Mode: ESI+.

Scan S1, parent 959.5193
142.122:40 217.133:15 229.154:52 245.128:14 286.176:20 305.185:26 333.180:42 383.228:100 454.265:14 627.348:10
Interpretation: Small ions: 142.122 C8H16NO+. Retention time: 509 s.

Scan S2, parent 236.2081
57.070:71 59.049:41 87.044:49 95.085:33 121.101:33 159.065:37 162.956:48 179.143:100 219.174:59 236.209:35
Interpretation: Small ions: 57.070 C4H9+. Retention time: 481 s.

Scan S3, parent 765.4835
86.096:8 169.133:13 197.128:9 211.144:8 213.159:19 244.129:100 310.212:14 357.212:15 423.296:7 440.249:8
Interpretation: Likely formula C37H64N8O9 ([M+H]+, ion C37H65N8O9+). Retention time: 508 s.

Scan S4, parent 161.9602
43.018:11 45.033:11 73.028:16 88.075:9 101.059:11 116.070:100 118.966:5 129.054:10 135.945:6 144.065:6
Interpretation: No confident match or formula. Retention time: 478 s.

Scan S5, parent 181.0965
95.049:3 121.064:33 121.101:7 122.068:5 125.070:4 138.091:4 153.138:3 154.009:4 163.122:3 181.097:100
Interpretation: Precursor loses HNCO to 138.091. Tentative composition C9H13N2O2+. Retention time: 519 s.

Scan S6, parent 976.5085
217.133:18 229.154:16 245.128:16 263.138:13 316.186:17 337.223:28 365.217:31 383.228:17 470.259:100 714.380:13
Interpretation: Likely formula C49H69N9O12 ([M+H]+, ion C49H70N9O12+). Retention time: 514 s.

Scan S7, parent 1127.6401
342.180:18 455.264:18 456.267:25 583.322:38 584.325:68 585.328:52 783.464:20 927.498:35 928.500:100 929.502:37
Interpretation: Likely formula C26H44N6O7 ([2M+Na]+, ion C52H88N12NaO14+). This ion alone may not settle the call. Retention time: 511 s.

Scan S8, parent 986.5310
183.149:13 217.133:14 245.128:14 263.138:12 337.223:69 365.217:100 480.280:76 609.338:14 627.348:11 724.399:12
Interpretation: Fragment formulas: 609.338 C32H45N6O6+, 337.223 C17H29N4O3+, 245.128 C14H17N2O2+. [M+H]+ of C51H71N9O11; a weak lead is CCC(C)C(NC(=O)C1CCCN1C(=O)CNC(=O)C1CCCN1C(=O)C(Cc1ccccc1)NC(=O)C1CCCN1C(=O)C(Cc1ccc(O)cc1)NC(=O)C(N)C(C)C)C(=O)N1CCCC1C(=O)O or something close to it. Class: Carboxylic acids and derivatives. Retention time: 512 s.
Possible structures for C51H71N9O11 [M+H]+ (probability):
0.51 CCC(C)C(NC(=O)C1CCCN1C(=O)CNC(=O)C1CCCN1C(=O)C(Cc1ccccc1)NC(=O)C1CCCN1C(=O)C(Cc1ccc(O)cc1)NC(=O)C(N)C(C)C)C(=O)N1CCCC1C(=O)O
0.03 CC(C)CC(NC(=O)C1CCCN1C(=O)CNC(=O)C1CCCN1C(=O)C(Cc1ccccc1)NC(=O)C1CCCN1C(=O)C(Cc1ccc(O)cc1)NC(=O)C(N)C(C)C)C(=O)N1CCCC1C(=O)O (in silico)
0.46 none of these

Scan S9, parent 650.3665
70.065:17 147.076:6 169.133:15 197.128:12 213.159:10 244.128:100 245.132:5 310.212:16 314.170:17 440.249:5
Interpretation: Small ions: 169.133 C9H17N2O+, 147.076 C5H11N2O3+, 70.065 C4H8N+. Retention time: 497 s.

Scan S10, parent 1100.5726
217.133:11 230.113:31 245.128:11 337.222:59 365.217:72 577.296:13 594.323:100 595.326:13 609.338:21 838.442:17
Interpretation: Ion formula C55H78N11O13+; adduct and structure open. Class: Carboxylic acids and derivatives. Retention time: 496 s.

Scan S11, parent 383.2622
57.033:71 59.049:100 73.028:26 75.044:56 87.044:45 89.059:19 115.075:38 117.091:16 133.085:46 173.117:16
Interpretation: Small ions: 133.085 C6H13O3+, 115.075 C6H11O2+, 89.059 C4H9O2+, 87.044 C4H7O2+, 75.044 C3H7O2+, 73.028 C3H5O2+, 59.049 C3H7O+, 57.033 C3H5O+. Retention time: 523 s.

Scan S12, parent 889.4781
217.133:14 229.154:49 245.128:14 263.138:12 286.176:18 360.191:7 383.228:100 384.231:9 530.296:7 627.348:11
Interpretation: [M+H]+ of C46H64N8O10; a weak lead is CCC(C)C(NC(=O)C1CCCN1C(=O)CNC(=O)C1CCCN1C(=O)C(Cc1ccccc1)NC(=O)C1CCCN1C(=O)C(Cc1ccc(O)cc1)NC(=O)C(N)C(C)C)C(=O)O or something close to it. Class: Carboxylic acids and derivatives. Retention time: 501 s.
Possible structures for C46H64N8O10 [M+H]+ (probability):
0.30 CCC(C)C(NC(=O)C1CCCN1C(=O)CNC(=O)C1CCCN1C(=O)C(Cc1ccccc1)NC(=O)C1CCCN1C(=O)C(Cc1ccc(O)cc1)NC(=O)C(N)C(C)C)C(=O)O
0.70 none of these

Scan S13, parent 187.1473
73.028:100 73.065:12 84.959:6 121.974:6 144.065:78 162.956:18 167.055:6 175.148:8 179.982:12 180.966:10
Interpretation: Ion formula C14H19+; adduct and structure open. This ion alone may not settle the call. Some main peaks are unassigned, so the spectrum may be mixed. Retention time: 484 s.

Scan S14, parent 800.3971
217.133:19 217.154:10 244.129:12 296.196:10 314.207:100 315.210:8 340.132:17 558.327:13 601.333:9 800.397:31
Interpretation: Tentative composition C39H58N7O9S+. Retention time: 505 s.

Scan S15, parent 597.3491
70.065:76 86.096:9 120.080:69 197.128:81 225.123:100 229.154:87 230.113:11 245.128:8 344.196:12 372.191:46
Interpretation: Small ions: 120.080 C8H10N+, 86.096 C5H12N+, 70.065 C4H8N+. Retention time: 508 s.

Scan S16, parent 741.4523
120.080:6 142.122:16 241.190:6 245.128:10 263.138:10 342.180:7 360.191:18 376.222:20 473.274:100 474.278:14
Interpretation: Small ions: 142.122 C8H16NO+, 120.080 C8H10N+. Retention time: 516 s.

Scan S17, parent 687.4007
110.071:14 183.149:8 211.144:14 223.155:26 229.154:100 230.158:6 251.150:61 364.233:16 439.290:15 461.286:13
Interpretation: [M+H]+ of C33H51N9O7; a weak lead is CCC(C)C(NC(=O)C1CCCN1C(=O)C(Cc1ccccc1)NC(=O)C1CCCN1C(=O)CNC(=O)C(N)CCCNC(=N)N)C(=O)O or something close to it. Class: Polypeptides. What was isolated is the M+1 isotope of that ion. Retention time: 502 s.

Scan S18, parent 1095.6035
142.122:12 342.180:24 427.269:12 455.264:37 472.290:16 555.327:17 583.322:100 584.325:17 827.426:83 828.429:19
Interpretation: Small ions: 142.122 C8H16NO+. Retention time: 510 s.

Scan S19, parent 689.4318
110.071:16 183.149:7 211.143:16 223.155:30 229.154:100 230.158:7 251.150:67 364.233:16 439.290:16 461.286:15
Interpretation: Main product ions: 251.150 C12H19N4O2+, 229.154 C11H21N2O3+. [M+H]+ of C34H56N8O7; a weak lead is CC(C)CC(NC(=O)C1CCCN1C(=O)C(CC(C)C)NC(=O)C1CCCN1C(=O)C(CC(C)C)NC(=O)C(N)Cc1cnc[nH]1)C(=O)O or something close to it. Retention time: 504 s.
Possible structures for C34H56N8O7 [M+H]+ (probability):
0.31 CC(C)CC(NC(=O)C1CCCN1C(=O)C(CC(C)C)NC(=O)C1CCCN1C(=O)C(CC(C)C)NC(=O)C(N)Cc1cnc[nH]1)C(=O)O
0.04 CC(C)CC(N)C(=O)NC(Cc1cnc[nH]1)C(=O)NC(CC(C)C)C(=O)N1CCCC1C(=O)NC(CC(C)C)C(=O)N1CCCC1C(=O)O
0.65 none of these

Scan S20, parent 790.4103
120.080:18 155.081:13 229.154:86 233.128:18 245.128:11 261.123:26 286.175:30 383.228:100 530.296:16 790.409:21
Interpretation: Assigned ions: 383.228 C18H31N4O5+, 286.175 C13H24N3O4+, 261.123 C14H17N2O3+, 229.154 C11H21N2O3+. [M+H]+ of C41H55N7O9; probably CCC(C)C(NC(=O)C1CCCN1C(=O)CNC(=O)C1CCCN1C(=O)C(Cc1ccccc1)NC(=O)C1CCCN1C(=O)C(N)Cc1ccc(O)cc1)C(=O)O or a near isomer. Retention time: 513 s.
Possible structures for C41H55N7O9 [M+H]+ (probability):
0.72 CCC(C)C(NC(=O)C1CCCN1C(=O)CNC(=O)C1CCCN1C(=O)C(Cc1ccccc1)NC(=O)C1CCCN1C(=O)C(N)Cc1ccc(O)cc1)C(=O)O
0.28 none of these

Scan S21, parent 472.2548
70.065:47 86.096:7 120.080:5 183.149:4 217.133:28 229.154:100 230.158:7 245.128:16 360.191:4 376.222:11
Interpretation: Likely formula C24H33N5O5 ([M+H]+, ion C24H34N5O5+). Retention time: 510 s.

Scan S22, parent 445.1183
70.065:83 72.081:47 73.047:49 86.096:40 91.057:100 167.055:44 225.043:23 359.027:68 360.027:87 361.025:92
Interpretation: Reads as metal adduct ion. Retention time: 487 s.

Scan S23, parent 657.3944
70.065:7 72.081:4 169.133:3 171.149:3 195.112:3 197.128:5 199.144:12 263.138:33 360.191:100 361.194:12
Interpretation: [M+H]+ of C34H52N6O7; probably CC(C)C(N)C(=O)NC(C(=O)NC(C(=O)N1CCCC1C(=O)N1CCCC1C(=O)NC(Cc1ccccc1)C(=O)O)C(C)C)C(C)C or a near isomer. Class: Polypeptides. Retention time: 505 s.
Possible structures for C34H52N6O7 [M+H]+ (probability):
0.72 CC(C)C(N)C(=O)NC(C(=O)NC(C(=O)N1CCCC1C(=O)N1CCCC1C(=O)NC(Cc1ccccc1)C(=O)O)C(C)C)C(C)C
0.28 none of these

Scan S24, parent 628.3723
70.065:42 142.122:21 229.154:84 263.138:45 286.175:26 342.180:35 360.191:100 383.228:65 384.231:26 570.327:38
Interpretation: Small ions: 142.122 C8H16NO+, 70.065 C4H8N+. Retention time: 514 s.

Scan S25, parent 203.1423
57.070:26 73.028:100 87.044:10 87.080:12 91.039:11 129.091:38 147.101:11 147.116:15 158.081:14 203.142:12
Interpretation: Ion formula C14H19O+; adduct and structure open. Some main peaks are unassigned, so the spectrum may be mixed. Retention time: 476 s.

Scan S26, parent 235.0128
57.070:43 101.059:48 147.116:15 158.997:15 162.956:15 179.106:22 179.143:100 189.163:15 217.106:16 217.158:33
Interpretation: Unknown. Retention time: 478 s.

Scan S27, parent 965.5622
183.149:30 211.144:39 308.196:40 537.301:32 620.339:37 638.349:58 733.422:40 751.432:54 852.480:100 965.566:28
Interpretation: Likely formula C45H76N10O13 ([M+H]+, ion C45H77N10O13+). Class: Polypeptides. Retention time: 506 s.
Possible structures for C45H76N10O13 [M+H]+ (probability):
0.32 CCC(C)C(N)C(=O)N1CCCC1C(=O)N1CCCC1C(=O)NC(CC(C)C)C(=O)NC(C(=O)NC(CCC(N)=O)C(=O)NC(C(=O)N1CCCC1C(=O)NC(C(=O)O)C(C)C)C(C)O)C(C)O
0.68 none of these

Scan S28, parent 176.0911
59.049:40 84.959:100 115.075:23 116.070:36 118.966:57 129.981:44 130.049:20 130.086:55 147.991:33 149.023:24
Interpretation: Precursor loses CH2O2 to 130.086, C2H6O to 130.049, C2H4O2 to 116.070. Fragments: 130.086 C6H12NO2+, 130.049 C5H8NO3+, 116.070 C5H10NO2+, 115.075 C6H11O2+, 59.049 C3H7O+. Likely formula C7H13NO4 ([M+H]+, ion C7H14NO4+). Retention time: 480 s.

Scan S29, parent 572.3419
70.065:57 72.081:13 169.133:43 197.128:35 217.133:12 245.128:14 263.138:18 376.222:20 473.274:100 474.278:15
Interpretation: Assigned ions: 473.274 C25H37N4O5+, 70.065 C4H8N+. [M+H]+ of C30H45N5O6; a weak lead is CC(C)CC(NC(=O)C(Cc1ccccc1)NC(=O)C1CCCN1C(=O)C1CCCN1C(=O)C(N)C(C)C)C(=O)O or something close to it. Class: Polypeptides. Retention time: 506 s.
Possible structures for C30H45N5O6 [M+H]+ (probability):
0.60 CC(C)CC(NC(=O)C(Cc1ccccc1)NC(=O)C1CCCN1C(=O)C1CCCN1C(=O)C(N)C(C)C)C(=O)O
0.40 none of these

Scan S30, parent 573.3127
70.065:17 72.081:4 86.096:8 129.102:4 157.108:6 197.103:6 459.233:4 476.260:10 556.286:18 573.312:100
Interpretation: Precursor loses NH3 to 556.286. Tentative composition C27H41N8O6+. Retention time: 494 s.

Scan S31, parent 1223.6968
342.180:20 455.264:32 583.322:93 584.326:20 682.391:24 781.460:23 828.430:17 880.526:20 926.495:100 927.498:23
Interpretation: Tentative composition C60H95N12O15+. Retention time: 508 s.

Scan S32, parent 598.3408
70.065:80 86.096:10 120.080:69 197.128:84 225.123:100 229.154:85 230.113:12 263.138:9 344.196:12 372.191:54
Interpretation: Small ions: 120.080 C8H10N+, 86.096 C5H12N+, 70.065 C4H8N+. Retention time: 509 s.

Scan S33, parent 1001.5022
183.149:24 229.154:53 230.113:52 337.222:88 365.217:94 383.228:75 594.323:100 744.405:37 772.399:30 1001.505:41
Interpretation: Fragment formulas: 365.217 C18H29N4O4+, 337.222 C17H29N4O3+. [M+H]+ of C50H68N10O12; a weak lead is CCC(C)C(NC(=O)C1CCCN1C(=O)CNC(=O)C1CCCN1C(=O)C(Cc1ccccc1)NC(=O)C1CCCN1C(=O)C(N)Cc1ccc(O)cc1)C(=O)N1CCCC1C(=O)NC(CC(N)=O)C(=O)O or something close to it. Class: Carboxylic acids and derivatives. Retention time: 516 s.
Possible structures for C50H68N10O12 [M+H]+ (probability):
0.38 CCC(C)C(NC(=O)C1CCCN1C(=O)CNC(=O)C1CCCN1C(=O)C(Cc1ccccc1)NC(=O)C1CCCN1C(=O)C(N)Cc1ccc(O)cc1)C(=O)N1CCCC1C(=O)NC(CC(N)=O)C(=O)O
0.62 none of these

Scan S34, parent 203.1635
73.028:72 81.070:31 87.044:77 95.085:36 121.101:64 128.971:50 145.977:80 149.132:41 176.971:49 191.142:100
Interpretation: Precursor loses 3 H2O to 149.132. Tentative composition C11H23O3+. This spectrum alone may not be enough to confirm it. Retention time: 478 s.

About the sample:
Organism or sample type: Archangium primigenium
Mass spectrometer: Orbitrap Fusion
Method: Orbitrap Fusion
Study: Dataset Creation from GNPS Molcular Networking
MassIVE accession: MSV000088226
